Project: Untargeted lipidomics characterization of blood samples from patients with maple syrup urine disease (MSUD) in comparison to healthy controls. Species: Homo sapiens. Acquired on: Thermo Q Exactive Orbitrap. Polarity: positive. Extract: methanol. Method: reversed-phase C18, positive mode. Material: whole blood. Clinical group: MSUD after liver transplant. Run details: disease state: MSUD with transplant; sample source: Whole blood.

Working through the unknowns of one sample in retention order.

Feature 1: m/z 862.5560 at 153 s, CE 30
677.5433,100.0 184.0738,77.0[C5H15NO4P+] 766.1016,56.7 426.3135,53.1[C24H45NO3P+] 228.7937,53.0 740.5530,48.2 839.5280,44.7 497.4620,44.5[C34H59NO+•] 615.1172,43.1 91.9901,40.6 95.0862,39.5[C7H11+] 70.0082,35.3 70.0121,34.8
Likely the lipid PS 42:7 (C48H80NO10P, [M+H]+).

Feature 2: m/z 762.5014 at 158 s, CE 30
184.0737,100.0 621.4871,72.6[C39H66NaO4+ (C2H8NO4P lost)] 577.5167,63.7 95.0861,49.5[C7H11+] 93.0706,43.0[C7H9+] 81.0706,40.8[C6H9+] 335.2576,39.8[C19H36NaO3+] 109.1019,35.6[C8H13+] 67.0550,32.8[C5H7+] 731.4055,26.4 161.1323,25.1[C12H17+] 91.0548,23.7[C7H7+] 133.1008,23.3 107.0858,23.1[C8H11+] 69.0708,22.6[C5H9+] 348.0854,21.9 492.3065,21.4[C22H48NNaO7P+] 121.1013,21.2[C9H13+] 262.1132,20.4 79.0551,20.3[C6H7+] 55.0551,19.0[C4H7+] 129.0686,17.4
Ion formula probably C41H74NNaO8P+. Class: Glycerophospholipids. This ion alone may not settle the call.

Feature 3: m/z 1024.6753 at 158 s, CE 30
264.2687,100.0[C18H34N+] 520.5101,12.0 282.2779,9.9 252.2682,9.3 909.2198,3.5 599.0167,3.4 132.9869,3.4 351.0453,3.0
Ion formula probably C52H98NO18+. This spectrum alone may not be enough to confirm it.
Chance of each structure for C52H97NO18 [M+H]+: CCCCCCCCCCCCCC=CC(O)C(COC1OC(CO)C(OC2OC(CO)C(OC3OC(CO)C(O)C(O)C3O)C(O)C2O)C(O)C1O)NC(=O)CCCCCCCCCCCCCCC: 6%; iGb3Cer d18:1/16:0, CCCCCCCCCCCCCC=CC(O)C(COC1OC(CO)C(OC2OC(CO)C(O)C(OC3OC(CO)C(O)C(O)C3O)C2O)C(O)C1O)NC(=O)CCCCCCCCCCCCCCC: 5%; none of these: 89%

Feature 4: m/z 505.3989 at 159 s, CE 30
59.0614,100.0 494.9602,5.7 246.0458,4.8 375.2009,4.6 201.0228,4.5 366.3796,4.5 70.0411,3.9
Tentative formulas, best first: C30H53N2O4+ 0.38.

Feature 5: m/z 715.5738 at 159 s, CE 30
184.0734,100.0[C5H15NO4P+] 86.0972,5.7[C5H12N+] 124.9999,2.9
Likely the lipid SM 35:2;O2 (C40H79N2O6P, [M+H]+).

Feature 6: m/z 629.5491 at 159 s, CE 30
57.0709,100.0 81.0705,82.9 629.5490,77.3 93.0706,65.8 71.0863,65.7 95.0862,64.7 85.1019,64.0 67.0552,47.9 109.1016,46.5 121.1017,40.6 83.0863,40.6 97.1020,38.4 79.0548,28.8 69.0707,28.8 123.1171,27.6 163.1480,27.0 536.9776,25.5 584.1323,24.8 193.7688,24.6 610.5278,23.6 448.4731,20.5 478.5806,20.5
Unassigned.

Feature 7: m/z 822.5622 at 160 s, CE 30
57.0707,100.0[C4H9+] 71.0862,93.9[C5H11+] 184.0739,75.8[C5H15NO4P+] 565.5610,75.2 786.5490,70.6[C46H77NO7P+ (2 H2O lost)] 311.7890,65.1 307.9968,65.0[C12H7NO7P+] 307.9608,64.4 114.9925,57.7 78.8858,52.5
Ion formula probably C46H81NO9P+.

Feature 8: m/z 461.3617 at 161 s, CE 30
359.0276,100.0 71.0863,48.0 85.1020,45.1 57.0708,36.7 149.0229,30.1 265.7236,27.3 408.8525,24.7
Ion formula probably C29H49O4+.

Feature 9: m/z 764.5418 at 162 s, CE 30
579.5347,100.0[C37H71O4+ (C3H8NO6P lost)] 623.5035,87.6[C34H72O7P+ (C6H7NO3 lost)] 95.0862,76.9[C7H11+] 81.0706,73.1[C6H9+] 337.2735,66.3 67.0552,55.0[C5H7+] 57.0709,46.2[C4H9+] 184.0734,40.3[C5H15NO4P+] 71.0865,36.6[C5H11+] 109.1016,33.0[C8H13+] 91.0549,32.4[C7H7+] 93.0707,29.5[C7H9+] 69.0708,29.2[C5H9+] 85.1019,26.8[C6H13+] 83.0863,25.6[C6H11+] 119.0857,23.8[C9H11+] 133.1013,23.4[C10H13+] 105.0702,22.5[C8H9+] 79.0551,22.1[C6H7+] 97.1019,20.4[C7H13+] 123.1170,19.7[C9H15+] 107.0861,14.1[C8H11+]
Ion formula probably C40H79NO10P+. The spectrum may be mixed.

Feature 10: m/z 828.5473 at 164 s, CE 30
184.0734,100.0 645.4838,52.1 146.9816,49.0[C2H5NaO4P+] 86.0973,28.1[C5H12N+] 769.4731,13.8 265.7851,6.5 229.2706,6.2 315.0276,5.8 60.0818,5.6[C3H10N+] 115.9080,5.4 59.0743,5.1 79.0423,5.0
Ion formula probably C46H80NNaO8P+. Class: Glycerophospholipids.

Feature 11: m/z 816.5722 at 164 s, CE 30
184.0733,100.0[C5H15NO4P+] 631.5645,14.3 95.0863,4.5[C7H11+] 86.0972,4.5[C5H12N+] 81.0706,4.4[C6H9+] 67.0551,3.0 57.0709,2.4 97.1017,2.4 71.0865,2.2 125.0001,2.1 83.0862,2.1 69.0707,2.0
Likely the lipid PC 36:3;O2 (C44H82NO10P, [M+H]+).

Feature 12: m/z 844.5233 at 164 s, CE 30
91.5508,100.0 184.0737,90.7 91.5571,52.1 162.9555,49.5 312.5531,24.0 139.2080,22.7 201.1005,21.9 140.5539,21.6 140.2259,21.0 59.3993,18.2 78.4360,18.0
Composition C46H80KNO8P+; not identified further. This ion alone may not settle the call. Much of the strong signal is not assigned to this ion.

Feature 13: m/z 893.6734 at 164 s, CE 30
184.0735,100.0[C5H15NO4P+] 156.0825,26.4[C11H10N+] 74.9217,20.4 106.0512,18.1[C3H8NO3+]
Ion formula probably C51H94N2O8P+.

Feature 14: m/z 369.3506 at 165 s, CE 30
369.3516,100.0[C27H45+ (precursor)] 161.1323,64.1[C12H17+] 147.1169,42.5[C11H15+] 109.1018,40.7[C8H13+] 135.1168,39.5[C10H15+] 95.0861,29.1[C7H11+] 81.0706,28.3[C6H9+] 83.0862,19.0[C6H11+] 175.1484,18.2[C13H19+ (C14H26 lost)] 123.1171,18.0[C9H15+] 149.1326,17.5[C11H17+] 69.0708,17.0[C5H9+] 121.1015,16.2[C9H13+] 97.1018,13.5[C7H13+] 71.0863,13.4[C5H11+] 57.0709,13.0[C4H9+] 93.0706,12.1[C7H9+] 203.1794,11.1[C15H23+ (C12H22 lost)] 243.2107,11.0[C18H27+ (C9H18 lost)] 201.1642,11.0[C15H21+ (C12H24 lost)] 259.2434,10.7[C19H31+ (C8H14 lost)] 215.1794,9.6[C16H23+ (C11H22 lost)]
[M+H-2H2O]+ of C27H48O2; a weak lead is 5-beta-cholestan-3-beta,6-beta-diol, CC(C)CCCC(C)C1CCC2C3CC(O)C4CC(O)CCC4(C)C3CCC12C or something close to it. Class: Steroids and steroid derivatives.
Chance of each structure: Cholesterol, CC(C)CCCC(C)C1CCC2C3CC=C4CC(O)CCC4(C)C3CCC12C as [M+H-H2O]+: 30%; 5-beta-cholestan-3-beta,6-beta-diol, CC(C)CCCC(C)C1CCC2C3CC(O)C4CC(O)CCC4(C)C3CCC12C as [M+H-2H2O]+: 5%; none of these: 65%

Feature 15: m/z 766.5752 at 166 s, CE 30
184.0733,100.0[C5H15NO4P+] 625.5125,87.1 81.0707,24.1[C6H9+] 95.0860,23.1[C7H11+] 57.0709,23.0[C4H9+] 67.0552,18.7[C5H7+] 93.0706,17.7[C7H9+] 71.0865,16.0[C5H11+] 91.0549,13.7[C7H7+] 79.0550,13.1[C6H7+] 109.1015,12.9[C8H13+] 69.0707,12.0[C5H9+] 624.5032,11.6 105.0704,11.0[C8H9+] 85.1019,10.7[C6H13+] 131.0862,9.7[C10H11+] 86.0971,9.5[C5H12N+] 83.0862,9.4[C6H11+] 107.0859,8.1[C8H11+] 623.4990,7.9 133.1009,7.6[C10H13+] 119.0858,7.0[C9H11+]
Ion formula probably C44H81NO7P+. Class: Glycerophospholipids. The spectrum may be mixed.
